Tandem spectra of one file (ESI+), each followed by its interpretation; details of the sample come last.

Scan(Spectrum="S1", ParentMz=317.0970, Charge="1+", mzs=[60.0448, 72.0811, 84.0811, 86.0965, 114.0913, 156.0634, 158.0439, 159.1132, 171.1494, 173.1283, 182.0419, 184.0236, 187.1080, 212.1062], intensities=[5, 33, 16, 47, 6, 26, 100, 79, 6, 6, 38, 16, 16, 6], label=["C2H6NO+", "C4H10N+", "C5H10N+", "C5H12N+", "C6H12NO+", "C5H11NNaO3+", "C5H5N5Na+", "", "", "", "C6H9NNaO4+", "", "C9H14N3Na+•", ""])
ID: Best ion formula, uncertain: C11H14N6NaO4+. It comes off at 1.9 min.

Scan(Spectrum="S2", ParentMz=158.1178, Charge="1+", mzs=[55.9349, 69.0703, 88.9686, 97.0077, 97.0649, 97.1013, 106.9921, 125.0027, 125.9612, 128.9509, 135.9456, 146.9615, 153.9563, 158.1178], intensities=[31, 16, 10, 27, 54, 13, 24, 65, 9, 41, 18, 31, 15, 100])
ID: Composition C8H16NO2+; not identified further. Some main peaks are unassigned, so the spectrum may be mixed. It comes off at 2.0 min.

Scan(Spectrum="S3", ParentMz=315.2279, Charge="1+", mzs=[84.0810, 86.0965, 98.0964, 102.0915, 130.0863, 149.0602, 164.1434, 166.1594, 182.1543, 194.0637, 227.1756, 245.1862, 297.2174, 315.2279], intensities=[22, 16, 7, 27, 12, 8, 12, 9, 12, 13, 13, 11, 17, 100], label=["C5H10N+", "C5H12N+", "C6H12N+", "C5H12NO+", "C6H12NO2+", "C9H9O2+", "C11H18N+", "C11H20N+", "C11H20NO+", "", "C12H23N2O2+", "C12H25N2O3+", "C16H29N2O3+", "C16H31N2O4+ precursor"])
ID: Best ion formula, uncertain: C16H31N2O4+. This spectrum alone may not be enough to confirm it. It comes off at 2.1 min.

Scan(Spectrum="S4", ParentMz=294.2172, Charge="1+", mzs=[70.0656, 84.0810, 86.0965, 120.0810, 130.0865, 136.0622, 136.0762, 162.0415, 247.1814, 249.0617, 265.1910, 275.1387, 277.1913, 294.2174], intensities=[27, 36, 42, 16, 32, 29, 9, 24, 16, 27, 28, 8, 18, 100], label=["C4H8N+", "C5H10N+", "C5H12N+", "C8H10N+", "C6H12NO2+", "", "C8H10NO+", "", "C15H23N2O+", "", "C15H25N2O2+", "", "C16H25N2O2+", "C16H28N3O2+ precursor"])
ID: Best ion formula, uncertain: C16H28N3O2+. This scan alone may not settle the call. It comes off at 2.1 min.

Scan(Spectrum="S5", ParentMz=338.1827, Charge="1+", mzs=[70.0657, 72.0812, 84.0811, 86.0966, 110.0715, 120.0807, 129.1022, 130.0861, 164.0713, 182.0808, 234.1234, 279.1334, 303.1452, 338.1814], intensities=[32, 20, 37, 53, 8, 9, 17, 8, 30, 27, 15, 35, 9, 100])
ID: Precursor loses H2O + NH3 to 303.1452. By mass alone: 129.1022 C6H13N2O+, 120.0807 C8H10N+, 110.0715 C5H8N3+, 86.0966 C5H12N+, 84.0811 C5H10N+, 72.0812 C4H10N+, 70.0657 C4H8N+. Formula candidates: C15H24N5O4+ (score 0.23, explains 93%). It comes off at 2.1 min.

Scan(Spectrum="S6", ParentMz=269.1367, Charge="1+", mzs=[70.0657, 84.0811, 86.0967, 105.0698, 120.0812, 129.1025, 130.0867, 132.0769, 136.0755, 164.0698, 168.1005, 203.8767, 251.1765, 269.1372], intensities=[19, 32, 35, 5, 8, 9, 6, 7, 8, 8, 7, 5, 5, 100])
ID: By mass alone: 130.0867 C6H12NO2+, 129.1025 C6H13N2O+, 120.0812 C8H10N+, 105.0698 C8H9+, 86.0967 C5H12N+, 84.0811 C5H10N+, 70.0657 C4H8N+. It comes off at 2.1 min.

Scan(Spectrum="S7", ParentMz=347.1244, Charge="1+", mzs=[70.0655, 72.0811, 84.0811, 86.0966, 120.0807, 157.1340, 185.1287, 187.1075, 211.0881, 239.0816, 301.1188, 311.1023, 329.1131, 347.1243], intensities=[15, 28, 29, 100, 17, 37, 21, 14, 15, 17, 19, 33, 68, 71], label=["C4H8N+", "C4H10N+", "C5H10N+", "C5H12N+", "C8H10N+", "", "", "", "", "C14H11N2O2+", "C16H17N2O4+", "C17H15N2O4+", "C17H17N2O5+", "C17H19N2O6+ precursor"])
ID: Best ion formula, uncertain: C17H19N2O6+. This scan alone may not settle the call. It comes off at 2.2 min.
Candidates for C17H18N2O6 [M+H]+, with the chance of each: 0.08 O=C(O)c1cc2c([nH]c3ccccc32)c(C(O)CC(O)C(O)CO)n1 (in silico); 0.03 O=C(O)C(O)CC(O)C(O)C(O)c1nccc2c1[nH]c1ccccc12 (in silico); 0.89 other

Scan(Spectrum="S8", ParentMz=392.1845, Charge="1+", mzs=[70.0655, 71.0859, 84.0446, 84.0809, 86.0966, 104.0530, 116.0709, 120.0809, 136.0761, 149.0236, 150.0266, 150.0586, 197.1296, 215.1399], intensities=[60, 16, 15, 17, 59, 13, 21, 17, 28, 100, 17, 38, 21, 24], label=["C4H8N+", "C5H11+", "C4H6NO+", "C5H10N+", "C5H12N+", "C4H10NS+", "C5H10NO2+", "C8H10N+", "C8H10NO+", "C8H5O3+", "", "C5H12NO2S+", "C10H17N2O2+", "C10H19N2O3+"])
ID: Best ion formula, uncertain: C16H30N3O6S+. It comes off at 2.2 min.
